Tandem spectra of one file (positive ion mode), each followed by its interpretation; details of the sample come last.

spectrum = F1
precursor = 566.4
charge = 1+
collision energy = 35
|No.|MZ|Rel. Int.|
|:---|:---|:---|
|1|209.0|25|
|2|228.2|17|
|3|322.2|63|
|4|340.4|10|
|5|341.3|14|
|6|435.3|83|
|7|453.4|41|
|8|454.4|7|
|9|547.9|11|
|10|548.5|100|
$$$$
Ion formula probably C30H56N5O5+. The call may need more than this one scan. RT = 2192 s.
Candidates for C30H55N5O5 [M+H]+, with the chance of each: CC(C)CC1NC(=O)C(CC(C)C)NC(=O)C(CC(C)C)NC(=O)C(CC(C)C)NC(=O)C(CC(C)C)NC1=O (0.16); Viscumamide, CCC(C)C1NC(=O)C(CC(C)C)NC(=O)C(C(C)CC)NC(=O)C(CC(C)C)NC(=O)C(CC(C)C)NC1=O (0.07); Clavatustide C, CCC(C)C1NC(=O)C(CC(C)C)NC(=O)C(CC(C)C)NC(=O)C(CC(C)C)NC(=O)C(C(C)CC)NC1=O (0.04); other (0.73)

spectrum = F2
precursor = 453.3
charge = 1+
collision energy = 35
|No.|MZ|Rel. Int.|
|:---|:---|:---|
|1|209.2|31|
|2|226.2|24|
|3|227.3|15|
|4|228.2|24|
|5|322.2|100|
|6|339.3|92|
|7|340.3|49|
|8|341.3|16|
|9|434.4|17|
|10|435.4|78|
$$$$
Ion formula probably C24H45N4O4+. The call may need more than this one scan. RT = 2197 s.
Candidates for C24H44N4O4 [M+H]+, with the chance of each: O=C1CCCCCNC(=O)CCCCCNC(=O)CCCCCNC(=O)CCCCCN1 (0.11); O=C1CCCCC(=O)NCCCCCCNC(=O)CCCCC(=O)NCCCCCCN1 (0.07); O=C1CCCCCNC(=O)CCCCCNC(=O)CCCCC(=O)NCCCCCCN1 (in silico) (0.04); other (0.78)

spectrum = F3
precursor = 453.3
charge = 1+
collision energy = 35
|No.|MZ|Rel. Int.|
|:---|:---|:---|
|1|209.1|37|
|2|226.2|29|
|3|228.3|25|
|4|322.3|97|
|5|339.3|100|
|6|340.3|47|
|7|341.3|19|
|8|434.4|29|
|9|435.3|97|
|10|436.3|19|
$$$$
Ion formula probably C24H45N4O4+. The call may need more than this one scan. RT = 2208 s.
Candidates for C24H44N4O4 [M+H]+, with the chance of each: O=C1CCCCCNC(=O)CCCCCNC(=O)CCCCCNC(=O)CCCCCN1 (0.11); O=C1CCCCC(=O)NCCCCCCNC(=O)CCCCC(=O)NCCCCCCN1 (0.07); O=C1CCCCCNC(=O)CCCCCNC(=O)CCCCC(=O)NCCCCCCN1 (in silico) (0.04); other (0.78)

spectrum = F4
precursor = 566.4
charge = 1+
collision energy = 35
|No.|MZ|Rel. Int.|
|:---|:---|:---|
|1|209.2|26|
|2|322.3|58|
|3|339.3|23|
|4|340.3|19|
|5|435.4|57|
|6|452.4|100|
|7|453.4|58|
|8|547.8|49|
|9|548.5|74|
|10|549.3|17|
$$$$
Ion formula probably C30H56N5O5+. The call may need more than this one scan. RT = 2386 s.
Candidates for C30H55N5O5 [M+H]+, with the chance of each: CC(C)CC1NC(=O)C(CC(C)C)NC(=O)C(CC(C)C)NC(=O)C(CC(C)C)NC(=O)C(CC(C)C)NC1=O (0.19); Viscumamide, CCC(C)C1NC(=O)C(CC(C)C)NC(=O)C(C(C)CC)NC(=O)C(CC(C)C)NC(=O)C(CC(C)C)NC1=O (0.08); Clavatustide C, CCC(C)C1NC(=O)C(CC(C)C)NC(=O)C(CC(C)C)NC(=O)C(CC(C)C)NC(=O)C(C(C)CC)NC1=O (0.04); other (0.69)

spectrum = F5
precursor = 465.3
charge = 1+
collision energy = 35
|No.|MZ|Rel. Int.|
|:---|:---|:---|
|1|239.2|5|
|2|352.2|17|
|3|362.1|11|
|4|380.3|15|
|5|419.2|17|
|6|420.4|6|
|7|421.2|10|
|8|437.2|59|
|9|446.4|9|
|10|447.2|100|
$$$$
Ion formula probably C22H37N6O5+. The call may need more than this one scan. RT = 2454 s

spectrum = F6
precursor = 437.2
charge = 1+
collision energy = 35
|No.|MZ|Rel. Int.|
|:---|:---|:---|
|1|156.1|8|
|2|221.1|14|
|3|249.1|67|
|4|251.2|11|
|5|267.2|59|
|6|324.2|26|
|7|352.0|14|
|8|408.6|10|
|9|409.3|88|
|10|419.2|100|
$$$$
Ion formula probably C21H34NaO8+. The call may need more than this one scan. RT = 2866 s

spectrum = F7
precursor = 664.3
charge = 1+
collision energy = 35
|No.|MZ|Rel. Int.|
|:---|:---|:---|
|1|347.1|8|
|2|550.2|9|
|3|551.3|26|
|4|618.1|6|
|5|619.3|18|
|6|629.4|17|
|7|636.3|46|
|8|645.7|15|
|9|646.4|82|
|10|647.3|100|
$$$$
Ion formula probably C38H50NO9+. The call may need more than this one scan. RT = 2949 s

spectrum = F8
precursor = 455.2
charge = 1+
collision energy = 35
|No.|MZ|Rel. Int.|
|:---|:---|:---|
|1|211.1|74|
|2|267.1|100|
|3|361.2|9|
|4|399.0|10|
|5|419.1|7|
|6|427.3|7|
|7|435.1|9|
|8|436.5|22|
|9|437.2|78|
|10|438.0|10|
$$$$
Ion formula probably C21H36NaO9+. The call may need more than this one scan. RT = 3369 s

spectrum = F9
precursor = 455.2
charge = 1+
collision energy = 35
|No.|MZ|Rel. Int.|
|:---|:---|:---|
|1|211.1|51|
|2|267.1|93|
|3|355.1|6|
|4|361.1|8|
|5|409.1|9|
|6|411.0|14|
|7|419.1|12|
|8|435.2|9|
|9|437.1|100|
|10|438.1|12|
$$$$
Ion formula probably C21H36NaO9+. The call may need more than this one scan. RT = 3377 s

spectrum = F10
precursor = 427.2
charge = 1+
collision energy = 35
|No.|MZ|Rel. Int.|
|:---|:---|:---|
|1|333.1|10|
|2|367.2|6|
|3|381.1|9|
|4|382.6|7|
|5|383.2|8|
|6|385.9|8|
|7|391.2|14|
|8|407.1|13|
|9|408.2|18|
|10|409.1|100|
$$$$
Ion formula probably C24H36NaO5+. The call may need more than this one scan. RT = 3391 s

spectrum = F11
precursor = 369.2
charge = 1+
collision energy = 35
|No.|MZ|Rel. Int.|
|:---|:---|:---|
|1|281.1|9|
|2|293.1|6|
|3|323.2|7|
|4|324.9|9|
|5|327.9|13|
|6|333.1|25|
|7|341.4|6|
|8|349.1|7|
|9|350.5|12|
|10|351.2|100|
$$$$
Ion formula probably C24H33O3+. The call may need more than this one scan. RT = 3393 s

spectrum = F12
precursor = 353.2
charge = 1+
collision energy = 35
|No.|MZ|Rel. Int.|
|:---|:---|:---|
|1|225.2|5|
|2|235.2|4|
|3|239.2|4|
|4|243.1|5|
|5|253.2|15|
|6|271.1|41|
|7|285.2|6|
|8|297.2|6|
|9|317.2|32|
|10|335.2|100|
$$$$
Ion formula probably C24H33O2+. The call may need more than this one scan. RT = 3401 s

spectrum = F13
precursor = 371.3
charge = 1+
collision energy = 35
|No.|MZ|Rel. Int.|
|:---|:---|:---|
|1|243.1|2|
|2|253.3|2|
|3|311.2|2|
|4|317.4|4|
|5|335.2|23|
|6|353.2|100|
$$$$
Ion formula probably C24H35O3+. The call may need more than this one scan. RT = 3412 s

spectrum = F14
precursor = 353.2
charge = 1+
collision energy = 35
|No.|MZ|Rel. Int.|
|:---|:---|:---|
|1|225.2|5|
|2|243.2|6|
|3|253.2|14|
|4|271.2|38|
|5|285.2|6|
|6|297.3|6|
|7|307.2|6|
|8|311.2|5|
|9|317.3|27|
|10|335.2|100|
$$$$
Ion formula probably C24H33O2+. The call may need more than this one scan. RT = 3418 s

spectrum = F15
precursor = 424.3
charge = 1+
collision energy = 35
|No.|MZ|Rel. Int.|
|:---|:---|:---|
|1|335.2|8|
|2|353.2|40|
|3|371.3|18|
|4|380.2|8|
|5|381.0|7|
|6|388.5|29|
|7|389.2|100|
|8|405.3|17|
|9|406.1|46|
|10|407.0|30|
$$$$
Ion formula probably C24H42NO5+. The call may need more than this one scan. RT = 3419 s

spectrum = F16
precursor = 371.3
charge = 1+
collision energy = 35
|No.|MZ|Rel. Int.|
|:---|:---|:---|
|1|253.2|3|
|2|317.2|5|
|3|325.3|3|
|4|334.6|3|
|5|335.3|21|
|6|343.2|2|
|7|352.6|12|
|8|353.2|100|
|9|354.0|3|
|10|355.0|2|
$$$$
Ion formula probably C24H35O3+. The call may need more than this one scan. RT = 3420 s

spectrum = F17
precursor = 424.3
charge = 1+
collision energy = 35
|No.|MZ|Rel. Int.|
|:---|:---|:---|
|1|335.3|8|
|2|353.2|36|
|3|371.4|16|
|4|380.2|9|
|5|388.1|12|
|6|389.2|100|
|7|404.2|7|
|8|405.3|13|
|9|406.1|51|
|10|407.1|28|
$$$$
Ion formula probably C24H42NO5+. The call may need more than this one scan. RT = 3425 s

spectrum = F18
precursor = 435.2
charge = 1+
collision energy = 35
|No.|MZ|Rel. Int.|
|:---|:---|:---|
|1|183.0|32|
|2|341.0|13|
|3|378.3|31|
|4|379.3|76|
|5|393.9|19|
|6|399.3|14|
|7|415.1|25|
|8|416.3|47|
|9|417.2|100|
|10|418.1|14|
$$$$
Ion formula probably C22H36NaO7+. The call may need more than this one scan. RT = 3428 s

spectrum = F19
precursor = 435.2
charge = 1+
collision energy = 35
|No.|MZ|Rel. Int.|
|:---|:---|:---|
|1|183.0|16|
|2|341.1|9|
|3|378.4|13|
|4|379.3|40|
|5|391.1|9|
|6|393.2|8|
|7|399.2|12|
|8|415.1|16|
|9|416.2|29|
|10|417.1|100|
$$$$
Ion formula probably C22H36NaO7+. The call may need more than this one scan. RT = 3435 s

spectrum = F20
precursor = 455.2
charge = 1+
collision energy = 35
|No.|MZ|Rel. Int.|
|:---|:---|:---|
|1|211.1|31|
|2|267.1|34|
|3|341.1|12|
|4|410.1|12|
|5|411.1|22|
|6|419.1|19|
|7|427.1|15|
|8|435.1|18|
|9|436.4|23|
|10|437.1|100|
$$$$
Ion formula probably C21H36NaO9+. The call may need more than this one scan. RT = 3450 s

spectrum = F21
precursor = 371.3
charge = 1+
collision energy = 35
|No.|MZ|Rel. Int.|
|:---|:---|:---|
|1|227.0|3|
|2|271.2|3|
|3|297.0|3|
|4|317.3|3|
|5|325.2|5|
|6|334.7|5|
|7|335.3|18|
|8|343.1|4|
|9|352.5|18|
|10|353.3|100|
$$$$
Ion formula probably C24H35O3+. The call may need more than this one scan. RT = 3485 s

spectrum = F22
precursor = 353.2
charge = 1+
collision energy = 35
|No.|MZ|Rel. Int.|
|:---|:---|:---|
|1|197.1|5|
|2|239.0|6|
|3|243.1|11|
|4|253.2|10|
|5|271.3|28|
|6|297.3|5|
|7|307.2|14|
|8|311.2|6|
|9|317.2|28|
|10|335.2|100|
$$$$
Ion formula probably C24H33O2+. The call may need more than this one scan. RT = 3491 s

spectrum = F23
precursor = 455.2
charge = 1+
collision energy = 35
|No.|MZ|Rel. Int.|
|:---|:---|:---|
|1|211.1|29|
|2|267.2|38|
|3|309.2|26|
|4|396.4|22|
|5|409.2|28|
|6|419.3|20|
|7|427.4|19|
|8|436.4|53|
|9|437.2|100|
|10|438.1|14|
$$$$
Ion formula probably C21H36NaO9+. The call may need more than this one scan. RT = 3492 s

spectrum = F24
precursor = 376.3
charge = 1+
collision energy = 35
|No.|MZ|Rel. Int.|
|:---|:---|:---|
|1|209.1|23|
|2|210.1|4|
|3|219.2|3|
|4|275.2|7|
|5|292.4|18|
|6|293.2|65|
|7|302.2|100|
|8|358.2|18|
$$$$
Ion formula probably C21H34N3O3+. The call may need more than this one scan. RT = 3523 s

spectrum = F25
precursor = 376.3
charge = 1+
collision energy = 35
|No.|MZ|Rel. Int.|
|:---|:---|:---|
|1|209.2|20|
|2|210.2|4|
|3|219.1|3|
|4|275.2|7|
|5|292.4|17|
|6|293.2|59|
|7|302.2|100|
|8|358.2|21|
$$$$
Ion formula probably C21H34N3O3+. The call may need more than this one scan. RT = 3534 s.
Candidates for C21H33N3O3 [M+H]+, with the chance of each: CC(C)(C)C(=O)Nc1cc(NC(=O)C(C)(C)C)cc(NC(=O)C(C)(C)C)c1 (0.32); CC(C)CC(=O)N1CCC(Oc2nc(C(C)C)nc3c2CCOCC3)CC1 (0.07); N-[3,5-bis(2-methylbutanoylamino)phenyl]-2-methylbutanamide, CCC(C)C(=O)Nc1cc(NC(=O)C(C)CC)cc(NC(=O)C(C)CC)c1 (0.03); other (0.58)

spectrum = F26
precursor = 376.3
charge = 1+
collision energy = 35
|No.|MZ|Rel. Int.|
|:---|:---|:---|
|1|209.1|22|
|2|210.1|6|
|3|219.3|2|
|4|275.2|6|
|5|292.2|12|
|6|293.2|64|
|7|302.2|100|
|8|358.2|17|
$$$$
Ion formula probably C21H34N3O3+. The call may need more than this one scan. RT = 3607 s

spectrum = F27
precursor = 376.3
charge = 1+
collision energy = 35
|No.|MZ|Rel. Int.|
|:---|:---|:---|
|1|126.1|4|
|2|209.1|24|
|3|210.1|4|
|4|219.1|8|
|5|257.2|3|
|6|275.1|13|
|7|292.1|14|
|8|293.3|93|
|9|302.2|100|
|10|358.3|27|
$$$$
Ion formula probably C21H34N3O3+. The call may need more than this one scan. RT = 3613 s

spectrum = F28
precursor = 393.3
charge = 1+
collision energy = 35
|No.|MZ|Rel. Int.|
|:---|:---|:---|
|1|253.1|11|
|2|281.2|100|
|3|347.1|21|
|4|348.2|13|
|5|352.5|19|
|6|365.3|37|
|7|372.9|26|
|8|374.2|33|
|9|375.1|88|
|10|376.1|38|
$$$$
Ion formula probably C22H42NaO4+. The call may need more than this one scan. RT = 3677 s

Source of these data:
Organism or sample type: Homo sapiens
Acquired on: Thermo LTQ XL
Preparation in this study: Sweat pooled, frozen, lyophilized; SDS-PAGE in 2 gels (175 ug peptides or 2 ug protein), slices excised, in-gel digested, reversed-phase nanoLC-MS/MS (Easy-Spray PepMap) on LTQ XL.
Treatment: exercise on treadmill
Material: sweat
Fraction: gel slice 7
Method: gel loaded with 175ug_Peptide
Title: The in-gel proteomic characterization of exercise-induced sweat - (part III)
